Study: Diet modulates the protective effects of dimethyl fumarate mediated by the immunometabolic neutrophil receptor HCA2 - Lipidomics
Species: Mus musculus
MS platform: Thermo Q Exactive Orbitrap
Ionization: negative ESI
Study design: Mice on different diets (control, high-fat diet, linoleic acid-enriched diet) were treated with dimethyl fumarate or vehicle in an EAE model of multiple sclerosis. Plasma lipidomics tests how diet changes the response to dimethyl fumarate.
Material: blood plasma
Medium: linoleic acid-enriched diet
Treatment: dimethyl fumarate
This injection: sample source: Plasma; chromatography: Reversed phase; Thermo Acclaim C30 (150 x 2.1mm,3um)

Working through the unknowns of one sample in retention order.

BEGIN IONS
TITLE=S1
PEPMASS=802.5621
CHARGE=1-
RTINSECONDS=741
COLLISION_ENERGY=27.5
91.9722 7
91.9782 7
94.8855 4
217.8030 3
255.2332 11 C16H31O2-
279.2332 14 C18H31O2-
281.2485 100 C18H33O2-
283.2645 36 C18H35O2-
309.2795 7 C20H37O2-
479.0681 4
497.0064 5
END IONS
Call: Likely formula C42H80NO8P ([M+HCOO]-, ion C43H81NO10P-). Likely class: Glycerophospholipids. Confidence 0.78.

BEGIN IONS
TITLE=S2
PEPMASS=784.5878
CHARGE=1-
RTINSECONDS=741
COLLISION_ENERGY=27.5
58.9893 3
79.9335 3
91.9753 15
94.0242 3
143.9817 3
155.8427 3
279.2329 100 C18H31O2-
297.2800 27 C19H37O2-
315.0416 3
640.5165 3
END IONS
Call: Likely formula C44H84NO8P ([M-H]-, ion C44H83NO8P-). Likely class: Glycerophospholipids. Confidence 0.85.

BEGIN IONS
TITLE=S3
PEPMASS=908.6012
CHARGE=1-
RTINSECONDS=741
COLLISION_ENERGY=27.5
80.0058 10
91.9749 98
112.9871 100 C4HO4-
185.9147 12
309.2805 13 C20H37O2-
331.2641 35 C22H35O2-
384.9373 13
858.7555 15
869.0940 12
END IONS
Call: Ion formula probably C50H87NO11P-. This scan alone may not settle the call. Confidence 0.69.

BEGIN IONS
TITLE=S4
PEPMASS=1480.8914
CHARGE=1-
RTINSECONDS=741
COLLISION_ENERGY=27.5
113.0260 9 C5H5O3-
116.0367 7 C4H6NO3-
119.0361 6 C4H7O4-
154.0522 7 C7H8NO3-
158.0470 21 C6H8NO4-
202.0728 5 C8H12NO5-
218.0674 7 C8H12NO6-
262.0935 9 C10H16NO7-
306.0832 100 C11H16NO9-
646.6147 10
808.6669 6
970.7184 12
1173.7999 27
1480.8894 92 precursor
END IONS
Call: Ion formula probably C73H130N3O27-. Confidence 0.83.

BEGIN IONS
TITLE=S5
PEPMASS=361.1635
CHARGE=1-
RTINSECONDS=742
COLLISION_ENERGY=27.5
91.9732 39
108.0324 8
175.8959 9
220.1477 11
221.1557 50 C14H21O2-
236.1059 100
250.9050 10
293.1757 32
306.8309 9
309.1167 10
END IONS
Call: Likely formula C17H26O4 ([M-H+HCOONa]-, ion C18H26NaO6-). Another ion of the same compound would help confirm this. Confidence 0.86.

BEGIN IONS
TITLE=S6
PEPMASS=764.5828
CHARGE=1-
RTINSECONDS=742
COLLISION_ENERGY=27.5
91.9757 53
184.1157 13
255.2341 100 C16H31O2-
261.2203 14
277.9922 13
281.2489 52 C18H33O2-
303.2329 76 C20H31O2-
618.9571 16
704.5596 23 C39H79NO7P- (loss of C2H4O2)
END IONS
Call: The ion is C41H83NO9P-. Likely class: Glycerophospholipids. This scan alone may not settle the call. Confidence 0.96.

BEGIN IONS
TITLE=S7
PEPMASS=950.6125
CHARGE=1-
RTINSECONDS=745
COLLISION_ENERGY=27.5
91.9760 100
112.9869 85
214.2174 12 C13H28NO-
467.9665 12
499.8258 15
END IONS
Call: Tentatively the lipid PS 44:6 (C50H86NO10P, [M+CH3COO]-). Confidence 0.53.

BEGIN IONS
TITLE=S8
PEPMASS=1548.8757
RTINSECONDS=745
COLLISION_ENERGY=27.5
158.0466 10 C6H8NO4-
184.0242 5
196.2109 4
262.0935 7
306.0833 53
323.4929 5
328.0646 29
646.6124 6
942.0345 6
970.7255 14
979.7104 7
1173.8007 36
1480.8860 100
1536.9707 8
END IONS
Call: Likely formula C73H131N3O27 ([M-H+HCOONa]-, ion C74H131N3NaO29-). Another ion of the same compound would help confirm this. Confidence 0.76.

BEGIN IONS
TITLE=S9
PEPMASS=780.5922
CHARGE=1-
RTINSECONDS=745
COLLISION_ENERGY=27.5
91.9716 14
91.9779 21
104.0324 8
259.2442 12 C19H31-
297.2797 10 C19H37O2-
303.2326 100 C20H31O2-
END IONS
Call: Likely formula C45H84NO7P ([M-H]-, ion C45H83NO7P-). Likely class: Glycerophospholipids. Confidence 0.95.

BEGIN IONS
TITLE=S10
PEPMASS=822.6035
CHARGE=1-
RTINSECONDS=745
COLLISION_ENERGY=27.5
91.9721 44
91.9786 50
125.0191 9
283.2641 58 C18H35O2-
305.2493 24 C20H33O2-
331.2635 100 C22H35O2-
336.9940 11
414.0062 11
645.0756 12
749.1896 14
END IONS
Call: Probably PE 42:4, C47H86NO8P, as [M-H]-. Confidence 0.79.

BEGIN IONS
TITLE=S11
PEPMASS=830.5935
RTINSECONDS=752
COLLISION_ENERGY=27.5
78.9593 14 O3P-
91.9731 6
91.9795 2
104.0979 1
122.9866 1
168.0442 47 C4H11NO4P-
169.0481 5
279.2332 31 C18H31O2-
281.2482 4 C18H33O2-
283.2642 11 C18H35O2-
508.3401 1
769.6210 3
770.6268 100
END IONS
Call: The ion is C45H85NO10P-. Likely class: Glycerophospholipids. Confidence 0.98. The spectrum may be mixed.

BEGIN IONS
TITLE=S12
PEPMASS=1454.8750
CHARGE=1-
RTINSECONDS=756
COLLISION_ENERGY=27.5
101.0256 13 C4H5O3-
113.0260 7 C5H5O3-
116.0367 6 C4H6NO3-
119.0361 7 C4H7O4-
143.0360 6 C6H7O4-
158.0470 24 C6H8NO4-
202.0735 5 C8H12NO5-
218.0672 8 C8H12NO6-
262.0931 9 C10H16NO7-
306.0830 100 C11H16NO9-
620.5952 9
944.7009 12
1147.7722 26
1454.8728 87 precursor
END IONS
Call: Tentatively CCCCCCCCCCCCCC=CC(O)C(COC1OC(CO)C(OC2OC(CO)C(OC3OC(CO)C(O)C(O)C3NC(C)=O)C(OC3(C(=O)O)CC(O)C(NC(=O)CO)C(C(O)C(O)CO)O3)C2O)C(O)C1O)NC(=O)CCCCCCCCCCCCCCCCCCCCC or a related isomer (C71H129N3O27, [M-H]-). Likely class: Sphingolipids. Confidence 0.52.
Structure candidates for C71H129N3O27 [M-H]-, most likely first: CCCCCCCCCCCCCC=CC(O)C(COC1OC(CO)C(OC2OC(CO)C(OC3OC(CO)C(O)C(O)C3NC(C)=O)C(OC3(C(=O)O)CC(O)C(NC(=O)CO)C(C(O)C(O)CO)O3)C2O)C(O)C1O)NC(=O)CCCCCCCCCCCCCCCCCCCCC, p=16%; not listed, p=84%

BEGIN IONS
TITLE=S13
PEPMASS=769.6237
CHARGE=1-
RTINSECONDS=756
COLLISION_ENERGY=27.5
78.9594 32 O3P-
91.9723 5
91.9781 7
168.0440 87 C4H11NO4P-
168.0662 3
306.2533 4
487.0219 3
643.8422 3
769.6237 100 precursor
END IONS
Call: Tentatively the lipid SM 39:2;O2 (C44H87N2O6P, [M-H]-). Confidence 0.63.

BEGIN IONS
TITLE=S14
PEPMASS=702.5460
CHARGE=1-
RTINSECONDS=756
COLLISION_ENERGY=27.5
65.8922 5
91.9768 44
147.1905 5
196.1576 6
255.2320 8 C16H31O2-
271.2593 7
281.2488 100 C18H33O2-
438.3000 7 C21H45NO6P-
514.8062 7
543.2717 7
END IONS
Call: Likely formula C39H78NO7P ([M-H]-, ion C39H77NO7P-). Likely class: Glycerophospholipids. Confidence 0.83.

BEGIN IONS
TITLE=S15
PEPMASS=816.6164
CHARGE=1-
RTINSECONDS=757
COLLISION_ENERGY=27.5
59.8882 9
75.0143 9
89.0257 9 C3H5O3-
91.9764 55
96.0049 9
225.2705 9
258.9069 10
269.1568 9 C18H21O2-
277.9326 11
279.2335 100 C18H31O2-
281.2504 34 C18H33O2-
299.0350 9
307.2654 16 C20H35O2-
756.5966 18 C43H83NO7P- (loss of C2H4O2)
END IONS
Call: Likely formula C44H86NO7P ([M+HCOO]-, ion C45H87NO9P-). Likely class: Glycerophospholipids. This scan alone may not settle the call. Confidence 0.89.

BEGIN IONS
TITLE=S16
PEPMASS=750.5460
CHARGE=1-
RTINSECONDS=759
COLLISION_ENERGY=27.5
72.9569 5
91.9738 23
153.9965 7
233.9520 6
259.2429 8 C19H31-
303.2326 100 C20H31O2-
460.9510 6
464.3138 19 C23H47NO6P-
614.0853 7
END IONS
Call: Likely formula C43H78NO7P ([M-H]-, ion C43H77NO7P-). Likely class: Glycerophospholipids. Confidence 0.82.

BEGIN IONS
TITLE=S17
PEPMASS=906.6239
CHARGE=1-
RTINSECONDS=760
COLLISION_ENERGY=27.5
86.9832 17
91.9751 100
147.9214 19
226.9818 18
283.2444 18 C21H31-
311.2956 65 C20H39O2-
316.3080 20
327.2325 49
394.7841 21
474.4496 21
525.6542 20
655.2480 21
END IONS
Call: Tentatively the lipid PC 42:6 (C50H88NO8P, [M+HCOO]-). Confidence 0.55.

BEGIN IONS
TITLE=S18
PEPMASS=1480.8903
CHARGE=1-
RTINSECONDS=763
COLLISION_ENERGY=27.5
158.0469 13 C6H8NO4-
254.9389 14
306.0833 99 C11H16NO9-
533.1001 15
630.3560 16
878.2034 13
1173.8036 18
1480.8905 100 precursor
END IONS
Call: Likely formula C73H131N3O27 ([M-H]-, ion C73H130N3O27-). This scan alone may not settle the call. Confidence 0.77.
Structure candidates for C73H131N3O27 [M-H]-, most likely first: CCCCCCCCC=CCCCCCCCCCCCCCC(=O)NC(COC1OC(CO)C(OC2OC(CO)C(OC3OC(CO)C(O)C(O)C3NC(C)=O)C(OC3(C(=O)O)CC(O)C(NC(=O)CO)C(C(O)C(O)CO)O3)C2O)C(O)C1O)C(O)C=CCCCCCCCCCCCCC, p=34%; not listed, p=66%

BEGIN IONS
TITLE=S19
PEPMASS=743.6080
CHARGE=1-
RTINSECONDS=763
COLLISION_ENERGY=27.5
78.9595 24 O3P-
91.9776 18
105.8544 6
168.0440 98 C4H11NO4P-
195.0756 6
212.0947 6
225.2406 7
743.6092 100 precursor
END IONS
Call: Tentatively the lipid SM 37:1;O2 (C42H85N2O6P, [M-H]-). Confidence 0.55.

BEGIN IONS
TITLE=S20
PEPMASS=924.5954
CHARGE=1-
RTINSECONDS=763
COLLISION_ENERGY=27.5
84.9541 8
91.9716 19
91.9780 43
98.0594 8 C3H9NNaO-
112.9873 100
292.2567 9
404.0905 8
447.3155 11
616.1443 10
664.9518 11
END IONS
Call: Ion formula probably C48H88NNaO12P-. Another ion of the same compound would help confirm this. Confidence 0.84.

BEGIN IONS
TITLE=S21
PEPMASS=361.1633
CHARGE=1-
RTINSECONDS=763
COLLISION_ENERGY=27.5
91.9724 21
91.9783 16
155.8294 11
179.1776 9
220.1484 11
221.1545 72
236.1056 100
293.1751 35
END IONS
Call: Likely formula C17H26O4 ([M-H+HCOONa]-, ion C18H26NaO6-). Another ion of the same compound would help confirm this. Confidence 0.87.

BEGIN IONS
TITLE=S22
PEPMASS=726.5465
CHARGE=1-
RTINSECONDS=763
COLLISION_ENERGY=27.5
56.0148 4
87.9708 4
91.9726 9
91.9784 8
176.2279 5
279.2328 100 C18H31O2-
281.2481 6 C18H33O2-
467.0454 5
557.7447 5
END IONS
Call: The ion is C41H77NO7P-. Likely class: Glycerophospholipids. This scan alone may not settle the call. Confidence 0.96.

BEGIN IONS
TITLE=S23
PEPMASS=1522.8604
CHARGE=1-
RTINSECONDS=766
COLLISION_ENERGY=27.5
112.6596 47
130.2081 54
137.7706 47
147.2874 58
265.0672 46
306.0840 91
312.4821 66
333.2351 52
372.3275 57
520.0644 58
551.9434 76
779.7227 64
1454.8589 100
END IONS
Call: Ion formula probably C72H129N3NaO29-. Another ion of the same compound would help confirm this. Much of the strong signal is not assigned to this ion.

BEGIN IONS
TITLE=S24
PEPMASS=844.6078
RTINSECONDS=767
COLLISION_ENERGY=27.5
91.9723 26
91.9783 25
110.0794 9
114.0106 11
129.0802 12
153.1277 10 C10H17O-
279.2322 100 C18H31O2-
281.2476 20 C18H33O2-
293.2475 17 C19H33O2-
297.2799 23 C19H37O2-
432.9700 11
498.0740 11
570.7444 13
END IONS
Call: The ion is C46H87NO10P-. Likely class: Glycerophospholipids. This scan alone may not settle the call. Confidence 0.96.

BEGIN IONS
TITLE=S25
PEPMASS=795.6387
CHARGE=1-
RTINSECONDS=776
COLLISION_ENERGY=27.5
78.9594 40 O3P-
91.9719 14
91.9784 17
104.1375 2
168.0442 100 C4H11NO4P-
233.8666 3
446.4620 3
497.9511 3
545.2144 2
729.2143 3
795.6401 97 precursor
END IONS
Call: Probably SM 41:3;O2, C46H89N2O6P, as [M-H]-. Confidence 0.82.

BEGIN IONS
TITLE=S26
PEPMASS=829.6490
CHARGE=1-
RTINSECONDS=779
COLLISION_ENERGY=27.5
66.9197 11
91.9741 50
124.1502 13
168.0440 41 C4H11NO4P-
422.2873 12
470.4157 13
552.3312 13
769.6254 100 C44H86N2O6P- (loss of C2H4O2)
END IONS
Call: Probably SM 40:2;O2, C45H89N2O6P, as [M+HCOO]-. This scan alone may not settle the call. Confidence 0.81.

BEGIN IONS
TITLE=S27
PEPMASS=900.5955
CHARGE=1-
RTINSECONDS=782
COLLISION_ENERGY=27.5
91.9759 7
112.9872 100 C4HO4-
281.2492 2
283.2649 1
293.7963 1
774.1641 1
END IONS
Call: Ion formula probably C48H87NO12P-. Another ion of the same compound would help confirm this. Confidence 0.63.

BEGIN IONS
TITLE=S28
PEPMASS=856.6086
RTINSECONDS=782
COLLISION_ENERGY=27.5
78.9595 15 O3P-
91.9745 4
168.0442 47 C4H11NO4P-
169.0475 5
283.2642 10 C18H35O2-
305.2487 27 C20H33O2-
508.3418 1
795.6359 4
796.6431 100
796.8025 1
END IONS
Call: Ion formula probably C47H87NO10P-. Likely class: Glycerophospholipids. Confidence 0.85. The spectrum may be mixed.

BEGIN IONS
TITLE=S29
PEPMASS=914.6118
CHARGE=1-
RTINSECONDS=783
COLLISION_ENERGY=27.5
91.9724 42
91.9783 33
110.9755 19
127.0028 100
137.0648 18
137.1261 20
188.9896 17
234.2347 18
249.2675 19
266.1471 18
427.3952 19
508.3636 18
539.7554 22
870.5565 22 C44H82NNaO12P- (loss of C3H8)
END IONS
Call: Ion formula probably C47H90NNaO12P-. Another ion of the same compound would help confirm this. Confidence 0.85.
